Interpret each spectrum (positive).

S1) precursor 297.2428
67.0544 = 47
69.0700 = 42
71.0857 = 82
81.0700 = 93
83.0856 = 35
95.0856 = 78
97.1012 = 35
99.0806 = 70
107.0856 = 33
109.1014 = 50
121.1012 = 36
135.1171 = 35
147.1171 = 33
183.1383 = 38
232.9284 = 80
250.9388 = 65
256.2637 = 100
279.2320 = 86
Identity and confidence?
The ion is C18H33O3+. Observed at 211 s.
Annotated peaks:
279.2320 = C18H31O2+
183.1383 = C11H19O2+
147.1171 = C11H15+
135.1171 = C10H15+
121.1012 = C9H13+
109.1014 = C8H13+
107.0856 = C8H11+
99.0806 = C6H11O+
97.1012 = C7H13+
95.0856 = C7H11+
83.0856 = C6H11+
81.0700 = C6H9+
71.0857 = C5H11+
69.0700 = C5H9+
67.0544 = C5H7+

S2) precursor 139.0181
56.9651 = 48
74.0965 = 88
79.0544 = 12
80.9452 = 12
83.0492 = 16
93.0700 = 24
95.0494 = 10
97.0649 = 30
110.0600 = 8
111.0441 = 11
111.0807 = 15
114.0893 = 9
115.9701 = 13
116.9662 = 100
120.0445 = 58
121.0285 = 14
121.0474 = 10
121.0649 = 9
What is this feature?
Not annotated. Observed at 212 s.

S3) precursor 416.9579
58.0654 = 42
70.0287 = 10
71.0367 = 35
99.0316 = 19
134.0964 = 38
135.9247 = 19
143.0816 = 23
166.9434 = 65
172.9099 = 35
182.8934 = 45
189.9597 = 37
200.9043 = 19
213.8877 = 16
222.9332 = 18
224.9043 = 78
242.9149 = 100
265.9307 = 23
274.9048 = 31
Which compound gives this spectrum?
Reads as inorganic or metal-containing ion. Observed at 212 s.

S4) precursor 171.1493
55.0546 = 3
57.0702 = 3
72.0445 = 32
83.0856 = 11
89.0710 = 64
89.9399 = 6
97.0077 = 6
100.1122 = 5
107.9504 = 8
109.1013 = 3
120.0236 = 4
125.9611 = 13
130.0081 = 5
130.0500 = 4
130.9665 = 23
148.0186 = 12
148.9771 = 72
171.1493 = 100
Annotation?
Best ion formula, uncertain: C9H19N2O+. Observed at 213 s.

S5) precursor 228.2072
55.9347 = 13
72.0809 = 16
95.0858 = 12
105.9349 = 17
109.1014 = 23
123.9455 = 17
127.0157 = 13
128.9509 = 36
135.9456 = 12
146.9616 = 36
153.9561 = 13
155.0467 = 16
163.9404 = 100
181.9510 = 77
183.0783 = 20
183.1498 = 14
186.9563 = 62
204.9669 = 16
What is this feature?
The ion is C12H26N3O+. A better scan would help confirm this. Much of the strong signal is not assigned to this ion. Observed at 214 s.

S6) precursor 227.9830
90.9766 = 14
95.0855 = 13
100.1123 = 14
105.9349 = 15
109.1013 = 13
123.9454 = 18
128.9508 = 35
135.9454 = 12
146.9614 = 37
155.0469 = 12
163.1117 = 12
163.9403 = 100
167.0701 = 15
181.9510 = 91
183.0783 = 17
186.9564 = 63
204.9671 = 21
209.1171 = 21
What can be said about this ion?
Reads as iron adduct ion (FeC6H8N2O4+). Observed at 216 s.

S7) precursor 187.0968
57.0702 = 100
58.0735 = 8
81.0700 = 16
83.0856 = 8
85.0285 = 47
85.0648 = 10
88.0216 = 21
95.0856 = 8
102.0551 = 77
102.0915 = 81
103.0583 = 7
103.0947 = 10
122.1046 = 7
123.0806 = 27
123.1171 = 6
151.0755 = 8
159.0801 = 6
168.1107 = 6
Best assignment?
Best ion formula, uncertain: C9H15O4+. Observed at 217 s.
Annotated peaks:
151.0755 = C9H11O2+
123.0806 = C8H11O+
95.0856 = C7H11+
85.0648 = C5H9O+
85.0285 = C4H5O2+
83.0856 = C6H11+
81.0700 = C6H9+
57.0702 = C4H9+

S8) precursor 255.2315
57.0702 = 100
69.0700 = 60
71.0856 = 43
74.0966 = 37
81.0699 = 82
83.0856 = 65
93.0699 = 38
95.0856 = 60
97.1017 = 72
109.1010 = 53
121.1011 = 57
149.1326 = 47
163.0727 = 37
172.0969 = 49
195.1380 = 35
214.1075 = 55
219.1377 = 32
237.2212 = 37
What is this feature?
Neutral losses: H2O to 237.2212. By mass alone: 109.1010 C8H13+, 97.1017 C7H13+, 95.0856 C7H11+, 83.0856 C6H11+, 81.0699 C6H9+, 71.0856 C5H11+, 69.0700 C5H9+, 57.0702 C4H9+. Observed at 219 s.

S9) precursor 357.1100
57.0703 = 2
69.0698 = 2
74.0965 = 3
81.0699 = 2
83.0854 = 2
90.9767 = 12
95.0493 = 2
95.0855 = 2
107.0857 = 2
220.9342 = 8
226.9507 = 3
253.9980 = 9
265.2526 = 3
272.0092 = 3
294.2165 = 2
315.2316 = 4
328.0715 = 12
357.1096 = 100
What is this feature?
Likely formula C18H22O5 ([M+K]+, ion C18H22KO5+). This ion alone may not settle the call. Observed at 219 s.
Annotated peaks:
357.1096 = C18H22KO5+ precursor
328.0715 = C16H17KO5+•
272.0092 = C12H9KO5+•
253.9980 = C12H7KO4+•
107.0857 = C8H11+
95.0855 = C7H11+
95.0493 = C6H7O+
83.0854 = C6H11+
81.0699 = C6H9+
69.0698 = C5H9+
57.0703 = C4H9+

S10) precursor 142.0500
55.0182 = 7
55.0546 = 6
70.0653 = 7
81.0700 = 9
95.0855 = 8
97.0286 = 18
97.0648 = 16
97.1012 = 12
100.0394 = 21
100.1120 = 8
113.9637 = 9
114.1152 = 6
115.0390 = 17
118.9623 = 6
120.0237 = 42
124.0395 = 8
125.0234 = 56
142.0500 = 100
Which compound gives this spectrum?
The ion is C6H8NO3+. A better scan would help confirm this. Observed at 220 s.
Annotated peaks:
142.0500 = C6H8NO3+ precursor
125.0234 = C6H5O3+
124.0395 = C6H6NO2+
115.0390 = C5H7O3+
100.0394 = C4H6NO2+
97.0286 = C5H5O2+
70.0653 = C4H8N+
55.0546 = C4H7+
55.0182 = C3H3O+

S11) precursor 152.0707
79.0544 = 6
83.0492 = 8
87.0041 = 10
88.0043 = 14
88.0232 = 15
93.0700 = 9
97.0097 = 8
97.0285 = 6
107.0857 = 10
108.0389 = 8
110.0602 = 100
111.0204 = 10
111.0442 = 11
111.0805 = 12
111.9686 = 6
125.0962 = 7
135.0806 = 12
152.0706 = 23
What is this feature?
Likely formula C8H9NO2 ([M+H]+, ion C8H10NO2+). Observed at 222 s.
Possible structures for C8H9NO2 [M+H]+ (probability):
Acetaminophen, CC(=O)Nc1ccc(O)cc1: 26%
3-Acetamidophenol, CC(=O)Nc1cccc(O)c1: 8%
something else: 66%
Annotated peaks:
152.0706 = C8H10NO2+ precursor
111.0442 = C6H7O2+
110.0602 = C6H8NO+
97.0285 = C5H5O2+
93.0700 = C7H9+
83.0492 = C5H7O+
79.0544 = C6H7+

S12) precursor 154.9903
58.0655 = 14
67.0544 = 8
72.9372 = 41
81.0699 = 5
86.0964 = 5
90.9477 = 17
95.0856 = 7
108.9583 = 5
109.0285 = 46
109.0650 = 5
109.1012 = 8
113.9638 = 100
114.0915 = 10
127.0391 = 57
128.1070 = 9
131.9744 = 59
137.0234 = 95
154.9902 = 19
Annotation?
Reads as iron adduct ion (FeC4H7N2O+). Observed at 222 s.

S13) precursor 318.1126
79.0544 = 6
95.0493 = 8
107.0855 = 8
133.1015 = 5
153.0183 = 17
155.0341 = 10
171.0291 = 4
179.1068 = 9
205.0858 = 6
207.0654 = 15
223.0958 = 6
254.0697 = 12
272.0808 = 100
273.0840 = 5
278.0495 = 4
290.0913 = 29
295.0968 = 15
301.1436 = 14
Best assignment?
By mass alone: 155.0341 C7H7O4+, 107.0855 C8H11+, 95.0493 C6H7O+, 79.0544 C6H7+. Observed at 222 s.

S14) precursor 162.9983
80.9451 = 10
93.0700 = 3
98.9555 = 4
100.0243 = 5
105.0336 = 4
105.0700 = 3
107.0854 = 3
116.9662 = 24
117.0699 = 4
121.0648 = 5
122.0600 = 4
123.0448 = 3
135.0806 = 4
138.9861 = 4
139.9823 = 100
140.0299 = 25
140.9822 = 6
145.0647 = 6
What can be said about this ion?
Reads as inorganic or metal-containing ion. A better scan would help confirm this. Observed at 223 s.

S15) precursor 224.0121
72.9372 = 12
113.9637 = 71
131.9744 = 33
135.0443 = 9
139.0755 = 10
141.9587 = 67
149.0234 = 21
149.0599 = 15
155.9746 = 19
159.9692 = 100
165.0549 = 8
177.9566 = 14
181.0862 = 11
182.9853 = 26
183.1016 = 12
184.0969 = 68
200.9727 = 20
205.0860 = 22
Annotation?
Reads as iron adduct ion (FeC7H10N3O2+). Observed at 223 s.

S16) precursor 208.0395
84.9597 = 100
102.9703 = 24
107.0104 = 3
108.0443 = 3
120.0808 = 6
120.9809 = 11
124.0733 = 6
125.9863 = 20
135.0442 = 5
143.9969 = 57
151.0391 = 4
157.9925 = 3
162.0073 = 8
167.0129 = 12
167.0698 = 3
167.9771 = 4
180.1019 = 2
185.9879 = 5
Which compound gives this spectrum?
Reads as calcium adduct ion (CaC7H10N3O2+). Observed at 225 s.

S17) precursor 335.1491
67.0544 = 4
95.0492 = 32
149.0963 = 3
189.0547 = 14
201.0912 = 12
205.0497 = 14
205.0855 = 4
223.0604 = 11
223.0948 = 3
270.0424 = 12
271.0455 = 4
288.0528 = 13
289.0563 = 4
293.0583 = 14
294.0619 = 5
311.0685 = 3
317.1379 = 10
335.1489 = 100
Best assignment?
Likely formula C18H22O6 ([M+H]+, ion C18H23O6+). Observed at 225 s.
Annotated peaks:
335.1489 = C18H23O6+ precursor
317.1379 = C18H21O5+
223.0604 = C11H11O5+
205.0855 = C12H13O3+
205.0497 = C11H9O4+
201.0912 = C13H13O2+
189.0547 = C11H9O3+
149.0963 = C10H13O+
95.0492 = C6H7O+
67.0544 = C5H7+

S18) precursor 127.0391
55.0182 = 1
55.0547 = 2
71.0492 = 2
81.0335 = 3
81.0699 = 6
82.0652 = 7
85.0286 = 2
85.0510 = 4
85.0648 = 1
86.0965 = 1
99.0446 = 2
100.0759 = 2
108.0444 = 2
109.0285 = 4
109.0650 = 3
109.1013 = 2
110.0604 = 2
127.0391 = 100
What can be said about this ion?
Neutral losses: H2O to 109.0285, CO to 99.0446, C2H2O to 85.0286, CH2O2 to 81.0335. By mass alone: 109.0285 C6H5O2+, 99.0446 C5H7O2+, 85.0286 C4H5O2+, 81.0335 C5H5O+, 71.0492 C4H7O+, 55.0547 C4H7+, 55.0182 C3H3O+. Observed at 226 s.

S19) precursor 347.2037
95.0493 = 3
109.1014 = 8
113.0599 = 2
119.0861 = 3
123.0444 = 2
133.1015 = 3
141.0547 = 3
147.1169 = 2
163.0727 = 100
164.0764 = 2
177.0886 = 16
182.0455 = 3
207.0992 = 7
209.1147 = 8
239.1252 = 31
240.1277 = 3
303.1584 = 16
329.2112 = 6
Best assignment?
Tentatively COCNc1nc(N(COC)COC)nc(N(COC)COC)n1 (C13H26N6O5, [M+H]+). Observed at 227 s.
Possible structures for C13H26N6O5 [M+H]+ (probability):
COCNc1nc(N(COC)COC)nc(N(COC)COC)n1: 66%
something else: 34%
Annotated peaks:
177.0886 = C7H9N6+
163.0727 = C6H7N6+
109.1014 = C8H13+

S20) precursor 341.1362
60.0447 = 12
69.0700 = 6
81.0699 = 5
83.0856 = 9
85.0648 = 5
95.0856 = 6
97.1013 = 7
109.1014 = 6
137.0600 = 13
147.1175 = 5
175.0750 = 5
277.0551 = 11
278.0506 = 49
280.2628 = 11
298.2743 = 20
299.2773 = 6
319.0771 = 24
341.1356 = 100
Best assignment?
Best ion formula, uncertain: C18H22NaO5+. Observed at 228 s.

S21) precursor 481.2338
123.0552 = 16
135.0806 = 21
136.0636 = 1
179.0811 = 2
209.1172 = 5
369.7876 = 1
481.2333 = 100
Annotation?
Likely formula C27H32N2O6 ([M+H]+, ion C27H33N2O6+). Observed at 229 s.
Annotated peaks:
481.2333 = C27H33N2O6+ precursor
209.1172 = C12H17O3+
179.0811 = C9H11N2O2+
135.0806 = C9H11O+
123.0552 = C6H7N2O+

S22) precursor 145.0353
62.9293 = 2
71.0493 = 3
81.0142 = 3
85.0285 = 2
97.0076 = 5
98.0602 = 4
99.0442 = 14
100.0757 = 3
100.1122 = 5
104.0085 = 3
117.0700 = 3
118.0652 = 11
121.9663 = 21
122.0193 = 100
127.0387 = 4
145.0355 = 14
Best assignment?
By mass alone: 99.0442 C5H7O2+. Observed at 230 s.

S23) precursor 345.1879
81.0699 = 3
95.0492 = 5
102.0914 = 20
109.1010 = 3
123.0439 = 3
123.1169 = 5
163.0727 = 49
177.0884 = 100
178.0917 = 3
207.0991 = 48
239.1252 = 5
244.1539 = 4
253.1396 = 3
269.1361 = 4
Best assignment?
By mass alone: 102.0914 C5H12NO+. Observed at 230 s.

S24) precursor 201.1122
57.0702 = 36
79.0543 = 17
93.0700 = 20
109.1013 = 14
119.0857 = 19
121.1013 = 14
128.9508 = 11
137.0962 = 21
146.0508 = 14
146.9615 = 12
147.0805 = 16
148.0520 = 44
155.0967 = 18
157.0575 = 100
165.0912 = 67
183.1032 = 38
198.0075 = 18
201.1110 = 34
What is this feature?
Likely formula C10H16O4 ([M+H]+, ion C10H17O4+). Observed at 231 s.

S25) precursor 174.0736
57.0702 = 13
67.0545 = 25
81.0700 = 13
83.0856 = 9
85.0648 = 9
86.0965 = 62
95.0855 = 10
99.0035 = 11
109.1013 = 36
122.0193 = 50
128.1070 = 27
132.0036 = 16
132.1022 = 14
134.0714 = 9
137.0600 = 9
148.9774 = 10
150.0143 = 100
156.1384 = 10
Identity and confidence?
Unassigned. Observed at 232 s.

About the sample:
Instrument: Q Exactive
Run details: material: fungal culture extract; run type: medium control; extract: ethyl acetate; time: 3 weeks; method: C18 reverse phase, positive ESI, Q Exactive
Data set: Chemical and Genetic Fungal Diversity
Keywords: LCMS, ALTERNARIA
